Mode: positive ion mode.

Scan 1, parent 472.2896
72.0431   6 = C3H6NO+
79.0527   7
81.0684   17 = C6H9+
83.0844   7 = C6H11+
85.0633   5 = C5H9O+
87.0427   9 = C4H7O2+
90.0537   85 = C3H8NO2+
91.0540   8
93.0683   12 = C7H9+
95.0842   29 = C7H11+
104.0694   9 = C4H10NO2+
105.0688   7 = C8H9+
107.0844   11 = C8H11+
109.0999   18 = C8H13+
111.0790   6 = C7H11O+
119.0848   6 = C9H11+
121.1000   14 = C9H13+
123.1163   6 = C9H15+
131.0849   6 = C10H11+
133.1001   7 = C10H13+
135.1158   11 = C10H15+
145.1008   6 = C11H13+
147.0798   5 = C10H11O+
147.1169   7
161.1312   5 = C12H17+
287.2007   8
319.2277   5
337.2366   11 = C23H31NO+•
350.2684   19
351.2749   6
382.2945   100
383.2979   25
408.2728   5 = C23H38NO5+ loss of CH2O2 + H2O
422.2536   7
454.2797   17
472.2896   93 = C24H42NO8+ (precursor)
Likely formula C24H41NO8 ([M+H]+, ion C24H42NO8+). Class: Carboxylic acids and derivatives. It comes off at 560 s.

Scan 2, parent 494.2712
390.2618   8 = C23H36NO4+
418.2574   12 = C24H36NO5+ loss of H5NaO3
462.2476   4
494.2714   100 = C24H41NNaO8+ (precursor)
Likely formula C24H41NO8 ([M+Na]+, ion C24H41NNaO8+). It comes off at 560 s.

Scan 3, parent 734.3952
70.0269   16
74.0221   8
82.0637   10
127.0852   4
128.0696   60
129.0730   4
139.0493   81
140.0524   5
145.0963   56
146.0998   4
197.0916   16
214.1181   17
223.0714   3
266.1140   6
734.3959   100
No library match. No formula scored well. By mass alone: 145.0963 C6H13N2O2+, 139.0493 C6H7N2O2+, 128.0696 C6H10NO2+. It comes off at 579 s.

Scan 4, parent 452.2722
301.1188   10
323.1760   4
337.2097   7 = C18H29N2O4+
363.2234   5 = C18H32N2NaO4+ loss of C3H7NO2
381.2361   18 = C20H33N2O5+ loss of CH6NNaO
382.2387   6
452.2719   100 = C21H39N3NaO6+ (precursor)
Likely formula C21H39N3O6 ([M+Na]+, ion C21H39N3NaO6+). This scan alone may not settle the call. It comes off at 586 s.

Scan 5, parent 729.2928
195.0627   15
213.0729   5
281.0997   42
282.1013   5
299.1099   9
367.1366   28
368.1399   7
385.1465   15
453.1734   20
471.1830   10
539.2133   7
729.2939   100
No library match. Ranked ion formulas (unconfirmed): C33H46N4NaO13+ (100% of fragment height). It comes off at 591 s.

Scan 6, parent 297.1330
79.0534   4 = C6H7+
85.0269   6 = C4H5O2+
101.0220   5 = C4H5O3+
105.0687   13 = C8H9+
107.0851   4 = C8H11+
133.0638   100 = C9H9O+
134.0670   11
221.1163   6 = C13H17O3+ loss of C2H4O3
295.1882   6
Likely formula C15H20O6 ([M+H]+, ion C15H21O6+). It comes off at 593 s.

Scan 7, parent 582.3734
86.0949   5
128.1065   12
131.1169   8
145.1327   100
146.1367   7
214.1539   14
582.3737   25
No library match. Ranked ion formulas (unconfirmed): C30H52N3O8+ (77% of fragment height). By mass alone: 145.1327 C7H17N2O+, 131.1169 C6H15N2O+, 128.1065 C7H14NO+. It comes off at 606 s.

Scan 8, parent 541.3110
70.0273   75 = C3H4NO+
81.0680   6
90.0538   20 = C3H8NO2+
95.0847   7 = C7H11+
121.0988   4
141.0654   30 = C6H9N2O2+
159.0760   100 = C6H11N2O3+
160.0792   7
348.2546   7
452.2646   75 = C27H36N2O4+•
453.2690   22
541.3116   17 = C27H45N2O9+ (precursor)
Best ion formula, uncertain: C27H45N2O9+. It comes off at 607 s.

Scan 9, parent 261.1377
117.0560   4
128.0607   7
129.0688   21 = C10H9+
130.0666   6
154.0647   4 = C11H8N+
155.0717   5
156.0798   28 = C11H10N+
183.0910   100 = C12H11N2+ loss of C6H6
184.0942   13
261.1382   89 = C18H17N2+ (precursor)
Tentatively 2,5-dibenzylpyrazine, c1ccc(Cc2cnc(Cc3ccccc3)cn2)cc1 or a related isomer (C18H16N2, [M+H]+). It comes off at 619 s.
Structure candidates for C18H16N2 [M+H]+, most likely first: 0.37 2,5-dibenzylpyrazine, c1ccc(Cc2cnc(Cc3ccccc3)cn2)cc1; 0.04 4,6-dibenzylpyrimidine, c1ccc(Cc2cc(Cc3ccccc3)ncn2)cc1; 0.59 other

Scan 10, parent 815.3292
195.0631   5 = C10H11O4+
213.0707   3
281.0995   22 = C14H17O6+
299.1100   8 = C14H19O7+
367.1357   24 = C18H23O8+
368.1385   6
385.1457   9
453.1731   18 = C22H29O10+
471.1813   8
539.2076   9
557.2207   6 = C26H37O13+
625.2433   4
643.2576   4 = C30H43O15+
711.2853   4
815.3300   100 = C36H56NaO19+ (precursor)
[M+Na]+ of C36H56O19, probably CC(O)CC(=O)OC(C)CC(=O)OC(C)CC(=O)OC(C)CC(=O)OC(C)CC(=O)OC(C)CC(=O)OC(C)CC(=O)OC(C)CC(=O)OC(C)CC(=O)O. Class: Carboxylic acids and derivatives. It comes off at 627 s.
Structure candidates for C36H56O19 [M+Na]+, most likely first: 0.79 CC(O)CC(=O)OC(C)CC(=O)OC(C)CC(=O)OC(C)CC(=O)OC(C)CC(=O)OC(C)CC(=O)OC(C)CC(=O)OC(C)CC(=O)OC(C)CC(=O)O; 0.21 other

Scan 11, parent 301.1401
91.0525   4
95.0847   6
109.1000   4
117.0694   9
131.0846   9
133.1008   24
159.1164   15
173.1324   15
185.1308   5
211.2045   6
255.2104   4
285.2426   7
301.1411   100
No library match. No formula scored well. By mass alone: 133.1008 C10H13+, 131.0846 C10H11+, 117.0694 C9H9+, 109.1000 C8H13+, 95.0847 C7H11+. It comes off at 781 s.

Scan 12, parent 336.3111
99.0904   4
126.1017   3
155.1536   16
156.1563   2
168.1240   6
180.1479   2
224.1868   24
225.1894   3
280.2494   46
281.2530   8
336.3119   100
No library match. No formula scored well. By mass alone: 155.1536 C9H19N2+, 126.1017 C6H12N3+, 99.0904 C5H11N2+. It comes off at 804 s.

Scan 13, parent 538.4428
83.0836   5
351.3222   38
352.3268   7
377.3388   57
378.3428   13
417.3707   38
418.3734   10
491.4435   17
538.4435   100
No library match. Ranked ion formulas (unconfirmed): C32H60NO5+ (67% of fragment height). It comes off at 833 s.

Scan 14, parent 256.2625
69.0687   1 = C5H9+
71.0836   1
74.0580   3
81.0688   1 = C6H9+
83.0842   1 = C6H11+
86.0596   1 = C4H8NO+
88.0743   10 = C4H10NO+
89.0774   1
93.0681   1
95.0843   1 = C7H11+
97.1000   1 = C7H13+
102.0904   7 = C5H12NO+
116.1059   3 = C6H14NO+
130.1217   1 = C7H16NO+
144.1371   1 = C8H18NO+
256.2628   100 = C16H34NO+ (precursor)
[M+H]+ of C16H33NO; probably Palmitamide, CCCCCCCCCCCCCCCC(N)=O or a near isomer. Class: Fatty Acyls. It comes off at 862 s.
Structure candidates for C16H33NO [M+H]+, most likely first: 0.76 Palmitamide, CCCCCCCCCCCCCCCC(N)=O; 0.24 other

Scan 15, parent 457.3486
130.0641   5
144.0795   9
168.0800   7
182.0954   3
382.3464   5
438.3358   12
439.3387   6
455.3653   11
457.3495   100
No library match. No formula scored well. By mass alone: 144.0795 C10H10N+, 130.0641 C9H8N+. It comes off at 875 s.

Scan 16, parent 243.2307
71.0842   10 = C5H11+
81.0686   6 = C6H9+
83.0844   10 = C6H11+
85.0998   14 = C6H13+
89.0584   16
95.0846   7 = C7H11+
97.0634   4 = C6H9O+
103.0744   17 = C5H11O2+
117.0898   7 = C6H13O2+
125.0962   5 = C8H13O+
153.1266   4
187.1700   5
201.1852   4
243.2316   100 = C15H31O2+ (precursor)
Tentatively the lipid FA 15:0 (C15H30O2, [M+H]+). It comes off at 885 s.

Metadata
Organism or sample type: Burkholderia cenocepacia
Acquired on: impact II
Preparation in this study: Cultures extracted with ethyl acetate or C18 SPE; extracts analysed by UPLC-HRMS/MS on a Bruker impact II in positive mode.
Run details: strain: J2315; medium: synthetic CF sputum medium (SCFM2); method: positive mode, impact II
Dataset: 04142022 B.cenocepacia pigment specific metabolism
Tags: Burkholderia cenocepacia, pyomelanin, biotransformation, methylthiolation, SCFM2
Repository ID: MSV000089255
